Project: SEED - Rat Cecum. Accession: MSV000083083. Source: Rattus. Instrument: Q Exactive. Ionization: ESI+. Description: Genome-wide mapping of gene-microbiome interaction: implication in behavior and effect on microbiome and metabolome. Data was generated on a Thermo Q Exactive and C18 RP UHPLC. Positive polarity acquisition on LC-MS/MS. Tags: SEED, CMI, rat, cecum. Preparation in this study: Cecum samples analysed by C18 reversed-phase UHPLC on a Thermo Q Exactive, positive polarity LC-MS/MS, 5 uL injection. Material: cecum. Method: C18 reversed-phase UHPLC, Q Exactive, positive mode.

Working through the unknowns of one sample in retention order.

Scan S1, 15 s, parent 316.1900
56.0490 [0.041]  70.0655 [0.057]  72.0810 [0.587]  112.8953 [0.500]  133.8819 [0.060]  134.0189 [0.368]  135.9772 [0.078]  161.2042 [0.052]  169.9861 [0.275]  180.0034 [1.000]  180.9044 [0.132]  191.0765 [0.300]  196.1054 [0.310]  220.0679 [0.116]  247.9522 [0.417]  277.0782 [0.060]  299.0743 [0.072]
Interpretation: Fragments with one fitting formula: 72.0810 C4H10N+, 70.0655 C4H8N+.

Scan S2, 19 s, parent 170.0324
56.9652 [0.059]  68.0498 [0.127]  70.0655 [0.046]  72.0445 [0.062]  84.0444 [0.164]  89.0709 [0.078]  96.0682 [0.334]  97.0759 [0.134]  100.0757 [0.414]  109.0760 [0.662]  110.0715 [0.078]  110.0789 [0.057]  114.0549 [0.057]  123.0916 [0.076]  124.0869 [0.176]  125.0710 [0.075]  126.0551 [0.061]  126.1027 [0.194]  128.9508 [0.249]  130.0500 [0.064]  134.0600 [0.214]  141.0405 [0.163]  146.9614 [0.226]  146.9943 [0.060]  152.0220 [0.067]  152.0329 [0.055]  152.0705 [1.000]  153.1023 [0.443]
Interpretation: Reads as inorganic or metal-containing ion. This scan alone may not settle the call. (p = 0.78)

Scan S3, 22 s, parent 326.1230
84.0810 [0.109](C5H10N+)  85.0285 [0.264](C4H5O2+)  97.0284 [0.128](C5H5O2+)  99.0443 [0.076](C5H7O2+)  107.0494 [0.264](C7H7O+)  119.0489 [0.108](C8H7O+)  123.0443 [0.313](C7H7O2+)  127.0389 [0.095](C6H7O3+)  128.0702 [0.088](C6H10NO2+)  136.0756 [0.677](C8H10NO+)  143.0574 [0.099]  144.0655 [0.111](C6H10NO3+)  147.0448 [0.382](C9H7O2+)  148.0760 [0.693](C9H10NO+)  165.0544 [0.850](C9H9O3+)  182.0812 [0.555](C9H12NO3+)  193.8522 [0.067]  194.0812 [0.294](C10H12NO3+)  260.0918 [0.078](C14H14NO4+ (loss of CH6O3))  262.1064 [0.134](C14H16NO4+ (loss of CH2O2 + H2O))  280.1170 [0.917](C14H18NO5+ (loss of CH2O2))  298.1271 [0.083]  308.1117 [1.000](C15H18NO6+ (loss of H2O))  309.1147 [0.110]  326.1231 [0.965](C15H20NO7+ precursor)
Interpretation: Likely N-Fructosyl tyrosine, O=C(O)C(Cc1ccc(O)cc1)NCC1(O)OC(CO)C(O)C1O or a close isomer (C15H21NO8, [M+H-H2O]+). Class: Carboxylic acids and derivatives. (p = 0.71).
Ranked candidates for C15H21NO8 [M+H-H2O]+: N-Fructosyl tyrosine, O=C(O)C(Cc1ccc(O)cc1)NCC1(O)OC(CO)C(O)C1O 0.25 | N-(1-deoxy-fructopyranos-1-yl)-tyrosine betaine, O=C(O)C(Cc1ccc(O)cc1)NCC1(O)OCC(O)C(O)C1O 0.12 | O=C(O)C(Cc1ccc(O)cc1)NCC(=O)C(O)C(O)C(O)CO 0.08 | O=C(O)C(Cc1ccc(O)cc1)NC1(CO)OC(CO)C(O)C1O 0.07 | something else 0.48

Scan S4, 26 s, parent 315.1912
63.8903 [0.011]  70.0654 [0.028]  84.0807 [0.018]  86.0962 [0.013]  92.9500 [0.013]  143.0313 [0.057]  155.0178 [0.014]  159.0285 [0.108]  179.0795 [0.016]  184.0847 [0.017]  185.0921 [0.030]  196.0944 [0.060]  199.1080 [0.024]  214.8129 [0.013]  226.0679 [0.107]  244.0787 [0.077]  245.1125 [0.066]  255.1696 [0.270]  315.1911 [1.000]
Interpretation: Mass differences fit C2H4O2 to 255.1696. Fragments with one fitting formula: 84.0807 C5H10N+, 70.0654 C4H8N+.

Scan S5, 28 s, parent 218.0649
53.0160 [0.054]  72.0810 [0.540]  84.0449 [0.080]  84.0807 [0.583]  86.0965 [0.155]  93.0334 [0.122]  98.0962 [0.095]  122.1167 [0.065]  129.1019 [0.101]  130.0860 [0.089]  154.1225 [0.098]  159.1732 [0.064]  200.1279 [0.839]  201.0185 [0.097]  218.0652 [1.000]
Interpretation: Fragments with one fitting formula: 130.0860 C6H12NO2+, 93.0334 C6H5O+, 84.0807 C5H10N+, 84.0449 C4H6NO+, 72.0810 C4H10N+.

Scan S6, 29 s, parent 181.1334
56.9176 [0.025]  58.0606 [0.023]  119.0488 [0.036]  121.0645 [0.027](C8H9O+ (loss of C2H8N2))  123.0442 [0.102]  135.0913 [0.037](C8H11N2+ (loss of C2H6O))  136.0756 [0.346](C8H10NO+ (loss of C2H7N))  151.0863 [0.045](C8H11N2O+ (loss of C2H6))  152.1302 [0.048]  153.1386 [0.036](C9H17N2+ (loss of CO))  154.0729 [0.047]  162.0551 [0.117]  165.0542 [0.051]  181.1335 [1.000](C10H17N2O+ precursor)
Interpretation: Ion C10H17N2O+, likely [M+H]+ of C10H16N2O; structure open. (p = 0.90)

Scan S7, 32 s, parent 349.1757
70.0484 [0.026]  100.8542 [0.026]  105.0698 [1.000](C8H9+)  165.1521 [0.029]  184.0849 [0.030]  289.1539 [0.151](C16H21N2O3+ (loss of C2H4O2))  349.1763 [0.712](C18H25N2O5+ precursor)
Interpretation: Ion formula probably C18H25N2O5+. (p = 0.50)

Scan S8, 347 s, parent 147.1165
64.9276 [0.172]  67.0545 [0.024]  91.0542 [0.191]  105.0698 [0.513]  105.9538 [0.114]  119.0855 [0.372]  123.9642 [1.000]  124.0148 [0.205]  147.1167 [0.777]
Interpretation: Ion formula probably C11H15+.

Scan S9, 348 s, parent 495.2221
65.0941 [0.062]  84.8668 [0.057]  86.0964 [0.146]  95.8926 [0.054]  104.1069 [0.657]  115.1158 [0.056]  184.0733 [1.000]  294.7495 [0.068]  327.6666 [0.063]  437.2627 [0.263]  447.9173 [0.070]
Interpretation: Fragments with one fitting formula: 104.1069 C5H14NO+, 86.0964 C5H12N+.
